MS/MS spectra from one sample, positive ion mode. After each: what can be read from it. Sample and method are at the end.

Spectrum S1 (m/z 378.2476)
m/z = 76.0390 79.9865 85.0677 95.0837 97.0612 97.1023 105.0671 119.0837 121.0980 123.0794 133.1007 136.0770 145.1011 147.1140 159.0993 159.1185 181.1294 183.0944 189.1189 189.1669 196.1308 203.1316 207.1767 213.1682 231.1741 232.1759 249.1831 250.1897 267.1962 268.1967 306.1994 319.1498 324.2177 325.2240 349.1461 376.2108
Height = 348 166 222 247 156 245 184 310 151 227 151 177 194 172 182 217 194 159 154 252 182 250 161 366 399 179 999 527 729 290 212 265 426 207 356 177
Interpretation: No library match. No confident formula. By mass alone: 145.1011 C11H13+, 133.1007 C10H13+, 76.0390 C2H6NO2+. Retention time: 2.1 min.

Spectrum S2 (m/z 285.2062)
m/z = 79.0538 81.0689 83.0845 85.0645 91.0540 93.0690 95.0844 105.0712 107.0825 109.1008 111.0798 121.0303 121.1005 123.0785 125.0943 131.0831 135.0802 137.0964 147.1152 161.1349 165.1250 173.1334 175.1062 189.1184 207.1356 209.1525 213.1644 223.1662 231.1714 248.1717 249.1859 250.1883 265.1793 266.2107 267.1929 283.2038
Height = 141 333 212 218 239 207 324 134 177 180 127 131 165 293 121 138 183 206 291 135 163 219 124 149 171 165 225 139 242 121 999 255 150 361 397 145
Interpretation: Composition C16H29O4+; not identified further. Retention time: 2.6 min.

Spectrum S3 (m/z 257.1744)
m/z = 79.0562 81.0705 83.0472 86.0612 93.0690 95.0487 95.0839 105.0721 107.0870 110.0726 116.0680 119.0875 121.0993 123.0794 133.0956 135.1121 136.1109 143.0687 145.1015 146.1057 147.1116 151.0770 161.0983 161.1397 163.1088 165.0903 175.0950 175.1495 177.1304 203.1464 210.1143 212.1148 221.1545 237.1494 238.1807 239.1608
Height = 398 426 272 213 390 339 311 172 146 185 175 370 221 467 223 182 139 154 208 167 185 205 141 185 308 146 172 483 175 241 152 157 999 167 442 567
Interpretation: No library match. No confident formula. By mass alone: 135.1121 C5H15N2O2+, 93.0690 C7H9+. Retention time: 2.3 min.

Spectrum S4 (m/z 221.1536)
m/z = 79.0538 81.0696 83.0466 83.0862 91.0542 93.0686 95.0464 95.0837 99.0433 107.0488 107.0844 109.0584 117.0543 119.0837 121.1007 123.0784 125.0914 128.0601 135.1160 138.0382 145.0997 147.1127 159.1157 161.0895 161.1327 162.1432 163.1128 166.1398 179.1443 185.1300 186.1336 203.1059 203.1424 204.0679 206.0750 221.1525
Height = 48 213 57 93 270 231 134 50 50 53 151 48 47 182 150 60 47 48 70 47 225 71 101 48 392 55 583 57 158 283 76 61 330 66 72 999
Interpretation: Composition C14H21O2+; not identified further. Retention time: 2.7 min.

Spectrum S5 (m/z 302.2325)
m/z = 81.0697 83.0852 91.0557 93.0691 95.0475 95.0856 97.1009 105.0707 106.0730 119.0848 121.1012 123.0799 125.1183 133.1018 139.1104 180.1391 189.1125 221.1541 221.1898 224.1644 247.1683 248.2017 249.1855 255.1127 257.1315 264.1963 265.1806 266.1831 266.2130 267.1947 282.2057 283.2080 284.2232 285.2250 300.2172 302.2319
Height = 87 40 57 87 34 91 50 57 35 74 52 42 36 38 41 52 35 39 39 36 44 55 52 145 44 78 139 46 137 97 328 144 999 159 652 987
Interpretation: Ion formula probably C16H32NO4+. The call may need more than this one scan. Retention time: 2.4 min.

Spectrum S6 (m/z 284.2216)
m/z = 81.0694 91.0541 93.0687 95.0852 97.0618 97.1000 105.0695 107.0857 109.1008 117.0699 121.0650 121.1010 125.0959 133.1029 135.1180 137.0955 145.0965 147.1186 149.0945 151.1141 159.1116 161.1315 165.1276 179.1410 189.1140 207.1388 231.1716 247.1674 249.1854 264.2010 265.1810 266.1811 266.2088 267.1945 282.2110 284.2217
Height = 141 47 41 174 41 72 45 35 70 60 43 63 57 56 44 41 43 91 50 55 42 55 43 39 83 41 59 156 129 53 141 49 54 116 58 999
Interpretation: Composition C16H30NO3+; not identified further. Retention time: 2.7 min.

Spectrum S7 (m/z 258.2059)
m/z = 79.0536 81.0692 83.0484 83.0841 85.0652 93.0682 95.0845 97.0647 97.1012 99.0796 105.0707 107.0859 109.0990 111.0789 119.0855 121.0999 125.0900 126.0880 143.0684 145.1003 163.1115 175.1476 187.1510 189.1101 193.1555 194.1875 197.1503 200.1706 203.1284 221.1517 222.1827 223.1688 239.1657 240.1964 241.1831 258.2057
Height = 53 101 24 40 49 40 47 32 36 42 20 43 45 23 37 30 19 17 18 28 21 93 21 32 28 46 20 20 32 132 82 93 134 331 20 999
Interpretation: Composition C14H28NO3+; not identified further. Retention time: 2.6 min.

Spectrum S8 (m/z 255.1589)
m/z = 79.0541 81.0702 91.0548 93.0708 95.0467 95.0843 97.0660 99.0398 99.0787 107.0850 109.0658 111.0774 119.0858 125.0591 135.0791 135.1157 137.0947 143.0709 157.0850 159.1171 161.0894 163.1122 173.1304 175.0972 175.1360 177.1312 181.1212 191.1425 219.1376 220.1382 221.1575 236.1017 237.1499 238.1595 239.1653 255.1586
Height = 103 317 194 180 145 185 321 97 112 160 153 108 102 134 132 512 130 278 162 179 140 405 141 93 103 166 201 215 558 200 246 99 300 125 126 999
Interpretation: Composition C14H23O4+; not identified further. Retention time: 2.4 min.

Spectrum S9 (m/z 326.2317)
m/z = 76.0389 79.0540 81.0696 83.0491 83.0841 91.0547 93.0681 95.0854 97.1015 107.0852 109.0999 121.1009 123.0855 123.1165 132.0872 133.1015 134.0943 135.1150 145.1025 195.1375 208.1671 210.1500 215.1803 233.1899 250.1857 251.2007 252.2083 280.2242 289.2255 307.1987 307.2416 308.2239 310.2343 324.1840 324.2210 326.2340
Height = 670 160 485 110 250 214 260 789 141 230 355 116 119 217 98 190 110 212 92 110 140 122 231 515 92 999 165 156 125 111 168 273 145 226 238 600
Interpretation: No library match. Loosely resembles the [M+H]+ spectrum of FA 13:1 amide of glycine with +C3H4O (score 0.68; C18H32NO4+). Ranked ion formulas (unconfirmed): C18H32NO4+ (score 0.87, explains 60%). The first would be C18H31NO4 as [M+H]+. Under C18H32NO4+: peaks explained: 251.2007 C16H27O2+, 233.1899 C16H25O+, 195.1375 C12H19O2+, 133.1015 C10H13+, 123.1165 C9H15+, 121.1009 C9H13+, 107.0852 C8H11+, 97.1015 C7H13+, 95.0854 C7H11+, 91.0547 C7H7+, 83.0491 C5H7O+, 81.0696 C6H9+, 79.0540 C6H7+, 76.0389 C2H6NO2+. Retention time: 2.5 min.

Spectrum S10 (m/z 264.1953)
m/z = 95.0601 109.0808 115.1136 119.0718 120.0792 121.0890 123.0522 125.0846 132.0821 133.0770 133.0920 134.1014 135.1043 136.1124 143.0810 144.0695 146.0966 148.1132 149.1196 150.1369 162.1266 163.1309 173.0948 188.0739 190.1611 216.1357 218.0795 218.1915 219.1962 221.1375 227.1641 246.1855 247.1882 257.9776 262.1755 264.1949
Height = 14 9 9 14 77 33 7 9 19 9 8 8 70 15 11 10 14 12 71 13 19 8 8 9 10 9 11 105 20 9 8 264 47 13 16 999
ion = - - - - - [C8H11N+•] - - - - - - [C9H13N+•] [C9H14N+] - - [C10H12N+] - [C10H15N+•] - [C11H16N+] - - - - - - - - - - [C16H24NO+ (loss of H2O)] - - - [C16H26NO2+ (precursor)]
Interpretation: Likely formula C16H25NO2 ([M+H]+, ion C16H26NO2+). (p = 0.77). Retention time: 2.3 min.
Structure candidates for C16H25NO2 [M+H]+, most likely first: Fawcettimine, CC1CC2CC(=O)C3CCCN4CCCC23C4(O)C1: 0.21; Lycodoline, CC1CC2CC(=O)C3CCCN4CCCC2(O)C34C1: 0.19; something else: 0.60

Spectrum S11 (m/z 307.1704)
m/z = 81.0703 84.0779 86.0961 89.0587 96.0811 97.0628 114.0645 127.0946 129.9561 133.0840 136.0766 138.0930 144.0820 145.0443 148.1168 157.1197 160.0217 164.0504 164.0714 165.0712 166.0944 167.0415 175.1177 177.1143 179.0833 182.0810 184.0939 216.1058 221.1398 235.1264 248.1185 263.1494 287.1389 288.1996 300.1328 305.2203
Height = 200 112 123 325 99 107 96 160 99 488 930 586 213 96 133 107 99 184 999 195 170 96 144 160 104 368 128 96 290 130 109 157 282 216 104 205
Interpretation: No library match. No confident formula. By mass alone: 96.0811 C6H10N+, 89.0587 C4H9O2+, 86.0961 C5H12N+, 81.0703 C6H9+. Retention time: 2.2 min.

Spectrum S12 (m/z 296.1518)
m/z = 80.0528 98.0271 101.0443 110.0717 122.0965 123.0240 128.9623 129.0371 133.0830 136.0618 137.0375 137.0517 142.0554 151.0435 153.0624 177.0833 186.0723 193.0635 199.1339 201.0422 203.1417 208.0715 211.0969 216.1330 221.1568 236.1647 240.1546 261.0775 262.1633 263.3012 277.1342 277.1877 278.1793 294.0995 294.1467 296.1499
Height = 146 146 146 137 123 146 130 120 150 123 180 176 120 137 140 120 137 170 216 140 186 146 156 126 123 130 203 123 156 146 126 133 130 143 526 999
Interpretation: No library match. No confident formula. Neutral losses: H2S to 262.1633. By mass alone: 122.0965 C8H12N+. Retention time: 2.0 min.

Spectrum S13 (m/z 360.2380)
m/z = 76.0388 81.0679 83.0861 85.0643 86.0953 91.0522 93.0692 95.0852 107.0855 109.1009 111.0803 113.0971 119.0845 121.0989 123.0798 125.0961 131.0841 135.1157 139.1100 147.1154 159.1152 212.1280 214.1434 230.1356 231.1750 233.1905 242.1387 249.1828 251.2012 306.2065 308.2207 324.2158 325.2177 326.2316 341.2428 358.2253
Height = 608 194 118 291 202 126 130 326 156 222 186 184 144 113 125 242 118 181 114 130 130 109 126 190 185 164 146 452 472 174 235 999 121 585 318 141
ion = [C2H6NO2+] - [C6H11+] [C5H9O+] [C5H12N+] - [C7H9+] [C7H11+] [C8H11+] [C8H13+] [C7H11O+] - [C9H11+] - [C8H11O+] [C8H13O+] - [C10H15+] - - - [C11H18NO3+] [C11H20NO3+] - - [C16H25O+] [C12H20NO4+] - - [C18H28NO3+ (loss of 3 H2O)] - [C18H30NO4+ (loss of 2 H2O)] - - - -
Interpretation: Likely formula C18H33NO6 ([M+H]+, ion C18H34NO6+). (p = 0.90). Retention time: 2.5 min.

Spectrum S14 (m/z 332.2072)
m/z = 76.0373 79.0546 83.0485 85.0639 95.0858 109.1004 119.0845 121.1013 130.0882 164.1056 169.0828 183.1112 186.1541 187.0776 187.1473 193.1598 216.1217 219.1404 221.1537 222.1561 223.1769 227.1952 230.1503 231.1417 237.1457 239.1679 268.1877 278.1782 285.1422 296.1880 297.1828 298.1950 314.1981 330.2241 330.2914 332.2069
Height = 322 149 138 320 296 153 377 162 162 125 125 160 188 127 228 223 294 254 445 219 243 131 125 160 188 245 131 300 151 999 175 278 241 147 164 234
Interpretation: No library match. No confident formula. By mass alone: 121.1013 C9H13+, 119.0845 C9H11+, 109.1004 C8H13+, 95.0858 C7H11+, 79.0546 C6H7+. Retention time: 2.2 min.

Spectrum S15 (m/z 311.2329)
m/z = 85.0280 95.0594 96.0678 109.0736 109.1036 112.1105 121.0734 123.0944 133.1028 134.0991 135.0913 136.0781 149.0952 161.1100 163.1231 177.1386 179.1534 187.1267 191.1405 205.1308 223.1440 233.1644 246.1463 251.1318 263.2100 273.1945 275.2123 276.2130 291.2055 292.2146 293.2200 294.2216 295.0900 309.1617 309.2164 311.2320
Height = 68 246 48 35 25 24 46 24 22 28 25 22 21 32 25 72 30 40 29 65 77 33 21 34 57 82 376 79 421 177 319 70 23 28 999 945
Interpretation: Ion formula probably C17H31N2O3+. Retention time: 2.7 min.

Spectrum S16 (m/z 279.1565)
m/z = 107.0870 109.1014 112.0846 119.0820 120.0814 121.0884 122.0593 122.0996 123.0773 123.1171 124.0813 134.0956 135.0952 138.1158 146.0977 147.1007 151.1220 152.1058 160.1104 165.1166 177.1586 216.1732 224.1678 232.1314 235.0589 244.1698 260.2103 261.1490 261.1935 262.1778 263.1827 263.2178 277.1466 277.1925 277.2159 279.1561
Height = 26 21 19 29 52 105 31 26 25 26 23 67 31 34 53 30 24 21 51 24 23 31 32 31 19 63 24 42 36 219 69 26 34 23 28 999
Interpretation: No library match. No confident formula. By mass alone: 151.1220 C9H15N2+, 134.0956 C9H12N+, 123.1171 C9H15+, 109.1014 C8H13+. Retention time: 2.7 min.

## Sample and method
Organism or sample type: Homo sapiens
MS platform: maXis
Sample metadata: treatment: diet with more than 30 types of plants; method: maXis QTOF LC-MS
Title: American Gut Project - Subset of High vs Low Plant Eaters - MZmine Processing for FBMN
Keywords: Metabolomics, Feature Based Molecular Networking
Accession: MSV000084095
